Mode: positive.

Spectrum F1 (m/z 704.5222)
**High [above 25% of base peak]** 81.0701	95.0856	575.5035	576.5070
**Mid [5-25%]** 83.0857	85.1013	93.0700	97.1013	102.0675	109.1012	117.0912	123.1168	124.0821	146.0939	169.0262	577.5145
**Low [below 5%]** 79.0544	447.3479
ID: C38H75NO8P+; most likely C38H71O8P as [M+NH4]+. No structure assigned. RT 6.5 min.
Peaks: 79.0544: C6H7+; 81.0701: C6H9+; 83.0857: C6H11+; 85.1013: C6H13+; 93.0700: C7H9+; 95.0856: C7H11+; 97.1013: C7H13+; 109.1012: C8H13+; 117.0912: C6H13O2+; 123.1168: C9H15+; 169.0262: C4H10O5P+; 575.5035: C37H67O4+
Structure candidates for C38H71O8P [M+NH4]+, most likely first: CCCCCC=CCC=CCCCCCCCC(=O)OC(COC(=O)CCCCCCCCCCCCCCC)COP(=O)(O)OC 0.30; CCCCCC=CCC=CCCCCCCCC(=O)OCC(COP(=O)(O)OC)OC(=O)CCCCCCCCCCCCCCC (in silico) 0.04; not listed 0.66

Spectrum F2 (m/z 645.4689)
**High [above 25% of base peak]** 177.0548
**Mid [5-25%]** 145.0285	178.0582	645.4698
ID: Tentative composition C39H65O7+. RT 6.3 min.
Peaks: 145.0285: C9H5O2+; 177.0548: C10H9O3+; 645.4698: C39H65O7+ precursor

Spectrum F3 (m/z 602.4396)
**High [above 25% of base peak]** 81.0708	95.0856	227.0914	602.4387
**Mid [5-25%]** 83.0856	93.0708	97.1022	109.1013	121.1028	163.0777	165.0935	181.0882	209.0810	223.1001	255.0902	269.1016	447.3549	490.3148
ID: Fragments with one fitting formula: 109.1013 C8H13+, 97.1022 C7H13+, 95.0856 C7H11+, 93.0708 C7H9+, 83.0856 C6H11+, 81.0708 C6H9+. RT 6.2 min.

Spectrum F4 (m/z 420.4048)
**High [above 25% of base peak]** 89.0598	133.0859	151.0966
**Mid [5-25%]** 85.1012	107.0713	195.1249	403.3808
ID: [M+NH4]+ of C24H50O4; a weak lead is 2-[2-(2-octadecoxyethoxy)ethoxy]ethanol, CCCCCCCCCCCCCCCCCCOCCOCCOCCO or something close to it. RT 6.3 min.
Peaks: 85.1012: C6H13+; 107.0713: C4H11O3+; 151.0966: C6H15O4+; 403.3808: C24H51O4+ (loss of NH3)
Structure candidates for C24H50O4 [M+NH4]+, most likely first: 2-[2-(2-octadecoxyethoxy)ethoxy]ethanol, CCCCCCCCCCCCCCCCCCOCCOCCOCCO 0.66; CC(C)CCCCCCCCCCCCCCCOCCOCCOCCO (in silico) 0.03; not listed 0.31

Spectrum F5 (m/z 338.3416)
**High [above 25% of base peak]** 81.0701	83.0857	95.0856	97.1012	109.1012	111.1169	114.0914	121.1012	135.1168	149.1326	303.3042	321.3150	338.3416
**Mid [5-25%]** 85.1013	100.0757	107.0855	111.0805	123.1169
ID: C22H44NO+; most likely C22H43NO as [M+H]+. No structure assigned. Likely class: Fatty Acyls. RT 6.2 min.
Peaks: 81.0701: C6H9+; 83.0857: C6H11+; 85.1013: C6H13+; 95.0856: C7H11+; 97.1012: C7H13+; 100.0757: C5H10NO+; 107.0855: C8H11+; 109.1012: C8H13+; 111.0805: C7H11O+; 111.1169: C8H15+; 114.0914: C6H12NO+; 121.1012: C9H13+; 123.1169: C9H15+; 135.1168: C10H15+; 149.1326: C11H17+; 303.3042: C22H39+ (loss of H2O + NH3); 321.3150: C22H41O+ (loss of NH3); 338.3416: C22H44NO+ precursor

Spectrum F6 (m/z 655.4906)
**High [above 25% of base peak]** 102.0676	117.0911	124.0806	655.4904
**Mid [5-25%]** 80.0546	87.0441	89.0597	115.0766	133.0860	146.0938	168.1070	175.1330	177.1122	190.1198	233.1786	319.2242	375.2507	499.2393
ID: Tentative composition C39H68NaO6+. RT 6.4 min.
Peaks: 87.0441: C4H7O2+; 117.0911: C6H13O2+; 175.1330: C9H19O3+; 319.2242: C18H32NaO3+; 375.2507: C21H36NaO4+; 655.4904: C39H68NaO6+ precursor

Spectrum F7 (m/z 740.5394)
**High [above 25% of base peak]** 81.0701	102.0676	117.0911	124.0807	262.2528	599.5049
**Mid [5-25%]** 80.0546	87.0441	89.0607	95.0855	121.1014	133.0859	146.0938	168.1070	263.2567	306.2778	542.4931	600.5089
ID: Fragments with one fitting formula: 121.1014 C9H13+, 95.0855 C7H11+, 89.0607 C4H9O2+, 87.0441 C4H7O2+, 81.0701 C6H9+. Commonly read as 89.0607 (polyethylene glycol unit), though other structures fit. RT 6.4 min.

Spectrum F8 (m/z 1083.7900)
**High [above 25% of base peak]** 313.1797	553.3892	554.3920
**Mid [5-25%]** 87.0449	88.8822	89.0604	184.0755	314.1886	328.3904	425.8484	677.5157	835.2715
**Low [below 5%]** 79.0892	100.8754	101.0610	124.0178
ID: Tentative composition C60H116NaO10S2+. This ion alone may not settle the call. Much of the strong signal is not assigned to this ion. RT 6.6 min.

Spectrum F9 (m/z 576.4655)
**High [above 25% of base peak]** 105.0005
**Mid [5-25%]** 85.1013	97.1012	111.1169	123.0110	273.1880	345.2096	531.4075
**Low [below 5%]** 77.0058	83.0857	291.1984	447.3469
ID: C32H66NO5S+; most likely C32H62O5S as [M+NH4]+. No structure assigned. RT 6.6 min.
Peaks: 77.0058: C2H5OS+; 83.0857: C6H11+; 85.1013: C6H13+; 97.1012: C7H13+; 105.0005: C3H5O2S+; 111.1169: C8H15+; 123.0110: C3H7O3S+; 273.1880: C15H29O2S+; 291.1984: C15H31O3S+; 531.4075: C30H59O5S+ (loss of C2H7N)
Structure candidates for C32H62O5S [M+NH4]+, most likely first: CCCCCCCCCCCCCCOC(=O)CCS(=O)CCC(=O)OCCCCCCCCCCCC (in silico) 0.19; not listed 0.81

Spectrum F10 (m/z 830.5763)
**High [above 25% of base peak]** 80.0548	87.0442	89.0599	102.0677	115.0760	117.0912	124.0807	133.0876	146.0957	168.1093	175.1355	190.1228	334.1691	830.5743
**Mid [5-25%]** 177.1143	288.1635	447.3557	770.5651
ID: Fragments with one fitting formula: 146.0957 C10H12N+, 115.0760 C6H11O2+, 89.0599 C4H9O2+, 87.0442 C4H7O2+. Commonly read as 89.0599 (polyethylene glycol unit), though other structures fit. RT 6.6 min.

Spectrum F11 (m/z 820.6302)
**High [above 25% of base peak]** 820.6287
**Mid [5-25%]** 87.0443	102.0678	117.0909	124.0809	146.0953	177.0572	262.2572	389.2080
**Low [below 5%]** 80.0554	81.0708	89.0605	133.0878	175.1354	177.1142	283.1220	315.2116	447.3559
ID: Likely the lipid HexCer 40:2;O3 (C46H87NO9, [M+Na]+). This ion alone may not settle the call. RT 6.5 min.
Peaks: 81.0708: C6H9+; 87.0443: C4H7O2+; 117.0909: C6H13O2+; 175.1354: C12H17N+•; 177.0572: C13H7N+•; 283.1220: C17H17NO3+•; 315.2116: C24H27+; 820.6287: C46H87NNaO9+ precursor

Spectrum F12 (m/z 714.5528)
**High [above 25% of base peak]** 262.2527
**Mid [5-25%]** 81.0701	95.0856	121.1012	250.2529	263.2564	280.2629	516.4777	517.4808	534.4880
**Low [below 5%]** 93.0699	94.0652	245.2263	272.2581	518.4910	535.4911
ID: Tentatively the lipid HexCer 34:2;O3 (C40H75NO9, [M+H]+). RT 6.3 min.
Peaks: 81.0701: C6H9+; 93.0699: C7H9+; 94.0652: C6H8N+; 95.0856: C7H11+; 121.1012: C9H13+; 245.2263: C18H29+; 250.2529: C17H32N+; 262.2527: C18H32N+; 272.2581: C16H34NO2+; 280.2629: C18H34NO+; 516.4777: C34H62NO2+; 518.4910: C34H64NO2+; 534.4880: C34H64NO3+

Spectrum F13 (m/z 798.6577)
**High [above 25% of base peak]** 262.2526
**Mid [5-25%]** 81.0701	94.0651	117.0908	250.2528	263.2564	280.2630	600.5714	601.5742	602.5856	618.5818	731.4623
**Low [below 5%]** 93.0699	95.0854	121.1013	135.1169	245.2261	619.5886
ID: Fragments with one fitting formula: 94.0651 C6H8N+, 81.0701 C6H9+. RT 6.5 min.

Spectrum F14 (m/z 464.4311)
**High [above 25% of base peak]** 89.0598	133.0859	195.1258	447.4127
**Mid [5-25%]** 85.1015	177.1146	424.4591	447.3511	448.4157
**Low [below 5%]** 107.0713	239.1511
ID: [M+NH4]+ of C26H54O5; a weak lead is 2-[2-[2-(2-octadecoxyethoxy)ethoxy]ethoxy]ethanol, CCCCCCCCCCCCCCCCCCOCCOCCOCCOCCO or something close to it. RT 6.3 min.
Peaks: 85.1015: C6H13+; 107.0713: C4H11O3+
Structure candidates for C26H54O5 [M+NH4]+, most likely first: 2-[2-[2-(2-octadecoxyethoxy)ethoxy]ethoxy]ethanol, CCCCCCCCCCCCCCCCCCOCCOCCOCCOCCO 0.69; not listed 0.31

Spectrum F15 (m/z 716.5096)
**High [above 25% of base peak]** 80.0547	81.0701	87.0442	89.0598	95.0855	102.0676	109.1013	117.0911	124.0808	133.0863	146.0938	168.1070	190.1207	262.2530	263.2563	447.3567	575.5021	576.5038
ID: Fragments with one fitting formula: 133.0863 C6H13O3+, 109.1013 C8H13+, 95.0855 C7H11+, 89.0598 C4H9O2+, 87.0442 C4H7O2+, 81.0701 C6H9+. Commonly read as 133.0863 (polyethylene glycol unit), 89.0598 (polyethylene glycol unit), though other structures fit. RT 6.4 min.

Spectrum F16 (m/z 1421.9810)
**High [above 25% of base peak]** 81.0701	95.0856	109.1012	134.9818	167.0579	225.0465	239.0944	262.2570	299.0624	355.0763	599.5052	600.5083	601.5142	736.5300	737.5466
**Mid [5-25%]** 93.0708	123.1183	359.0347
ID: Tentative composition C80H143O16P2+. This ion alone may not settle the call. Much of the strong signal is not assigned to this ion. RT 6.4 min.

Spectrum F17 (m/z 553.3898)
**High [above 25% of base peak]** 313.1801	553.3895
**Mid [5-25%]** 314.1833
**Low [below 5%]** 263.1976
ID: C30H58NaO5S+; most likely C30H58O5S as [M+Na]+. No structure assigned. RT 6.6 min.
Peaks: 263.1976: C15H28NaO2+; 313.1801: C15H30NaO3S+; 553.3895: C30H58NaO5S+ precursor
Structure candidates for C30H58O5S [M+Na]+, most likely first: Didodecyl 3,3'-sulphinylbispropionate, CCCCCCCCCCCCOC(=O)CC[S+]([O-])CCC(=O)OCCCCCCCCCCCC 0.37; not listed 0.63

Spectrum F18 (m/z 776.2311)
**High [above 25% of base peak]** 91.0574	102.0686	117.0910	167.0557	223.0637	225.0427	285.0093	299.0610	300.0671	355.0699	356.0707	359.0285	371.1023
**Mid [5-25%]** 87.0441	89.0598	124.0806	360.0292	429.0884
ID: Reads as siloxane background ion. RT 6.4 min.

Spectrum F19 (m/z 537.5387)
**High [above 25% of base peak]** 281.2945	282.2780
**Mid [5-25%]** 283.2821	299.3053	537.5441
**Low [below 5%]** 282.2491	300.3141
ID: [M+H]+ of C34H68N2O2; a weak lead is N-[2-(hexadecanoylamino)ethyl]hexadecanamide, CCCCCCCCCCCCCCCC(=O)NCCNC(=O)CCCCCCCCCCCCCCC or something close to it. RT 6.4 min.
Peaks: 281.2945: C18H37N2+; 282.2780: C18H36NO+; 299.3053: C18H39N2O+
Structure candidates for C34H68N2O2 [M+H]+, most likely first: N-[2-(hexadecanoylamino)ethyl]hexadecanamide, CCCCCCCCCCCCCCCC(=O)NCCNC(=O)CCCCCCCCCCCCCCC 0.68; not listed 0.32

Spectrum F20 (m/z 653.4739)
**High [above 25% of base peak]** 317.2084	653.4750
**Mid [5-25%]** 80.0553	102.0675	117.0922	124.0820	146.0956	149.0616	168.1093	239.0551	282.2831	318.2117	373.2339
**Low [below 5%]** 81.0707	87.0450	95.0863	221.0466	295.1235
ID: Tentative composition C39H66NaO6+. RT 6.4 min.
Peaks: 81.0707: C6H9+; 87.0450: C4H7O2+; 95.0863: C7H11+; 239.0551: C11H11O6+; 317.2084: C18H30NaO3+; 373.2339: C21H34NaO4+; 653.4750: C39H66NaO6+ precursor

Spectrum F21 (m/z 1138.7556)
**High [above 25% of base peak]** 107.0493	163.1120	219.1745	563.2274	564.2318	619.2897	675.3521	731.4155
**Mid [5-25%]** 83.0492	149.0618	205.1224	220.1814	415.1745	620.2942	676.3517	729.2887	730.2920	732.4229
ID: Tentative composition C69H104NO12+. RT 6.3 min.
Peaks: 83.0492: C5H7O+; 107.0493: C7H7O+; 163.1120: C11H15O+; 205.1224: C13H17O2+; 219.1745: C15H23O+; 220.1814: C15H24O+•; 415.1745: C23H27O7+; 675.3521: C40H51O9+; 676.3517: C39H50NO9+; 729.2887: C41H45O12+; 731.4155: C44H59O9+
Structure candidates for C69H100O12 [M+NH4]+, most likely first: CC(C)(C)c1cc(CCC(=O)OC(OC(=O)CCc2cc(C(C)(C)C)c(O)c(C(C)(C)C)c2)(OC(=O)CCc2cc(C(C)(C)C)c(O)c(C(C)(C)C)c2)OC(=O)CCc2cc(C(C)(C)C)c(O)c(C(C)(C)C)c2)cc(C(C)(C)C)c1O 0.11; CC(C)(C)c1cc(CCC(=O)OCC(COC(=O)CCc2cc(C(C)(C)C)c(O)c(C(C)(C)C)c2)(COC(=O)CCc2cc(C(C)(C)C)c(O)c(C(C)(C)C)c2)COC(=O)CCc2cc(C(C)(C)C)c(O)c(C(C)(C)C)c2)ccc1O 0.09; not listed 0.80

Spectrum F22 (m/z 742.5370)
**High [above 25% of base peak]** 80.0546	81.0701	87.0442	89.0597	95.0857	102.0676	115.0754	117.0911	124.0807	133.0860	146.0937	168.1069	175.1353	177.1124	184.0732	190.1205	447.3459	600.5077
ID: Tentative composition C41H77NO8P+. Likely class: Glycerophospholipids. RT 6.2 min.
Peaks: 81.0701: C6H9+; 87.0442: C4H7O2+; 95.0857: C7H11+; 115.0754: C6H11O2+; 117.0911: C6H13O2+; 175.1353: C12H17N+•; 184.0732: C5H15NO4P+; 447.3459: C28H47O4+

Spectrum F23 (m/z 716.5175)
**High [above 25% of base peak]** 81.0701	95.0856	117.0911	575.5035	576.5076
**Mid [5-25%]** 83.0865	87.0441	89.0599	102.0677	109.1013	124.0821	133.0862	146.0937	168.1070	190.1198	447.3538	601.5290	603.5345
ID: Fragments with one fitting formula: 109.1013 C8H13+, 95.0856 C7H11+, 89.0599 C4H9O2+, 87.0441 C4H7O2+, 83.0865 C6H11+, 81.0701 C6H9+. Commonly read as 89.0599 (polyethylene glycol unit), though other structures fit. RT 6.3 min.

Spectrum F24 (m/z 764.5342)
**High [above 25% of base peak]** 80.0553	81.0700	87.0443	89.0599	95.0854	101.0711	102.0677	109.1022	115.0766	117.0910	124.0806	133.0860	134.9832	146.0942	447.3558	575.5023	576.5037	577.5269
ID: Fragments with one fitting formula: 109.1022 C8H13+, 101.0711 C4H9N2O+, 95.0854 C7H11+, 89.0599 C4H9O2+, 87.0443 C4H7O2+, 81.0700 C6H9+. Commonly read as 89.0599 (polyethylene glycol unit), though other structures fit. RT 6.4 min.

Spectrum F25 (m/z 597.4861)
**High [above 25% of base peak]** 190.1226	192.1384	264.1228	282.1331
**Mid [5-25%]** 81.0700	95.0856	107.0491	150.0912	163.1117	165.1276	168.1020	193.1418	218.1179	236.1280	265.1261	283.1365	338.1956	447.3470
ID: Composition C39H65O4+; not identified further. A better scan would help confirm this. Much of the strong signal is not assigned to this ion. RT 6.2 min.

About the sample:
Species: Zea mays
Mass spectrometer: Q-Exactive
Preparation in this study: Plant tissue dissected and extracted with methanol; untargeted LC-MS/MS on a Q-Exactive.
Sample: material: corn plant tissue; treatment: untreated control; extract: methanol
Data set: Corn-Bacillus Interaction V
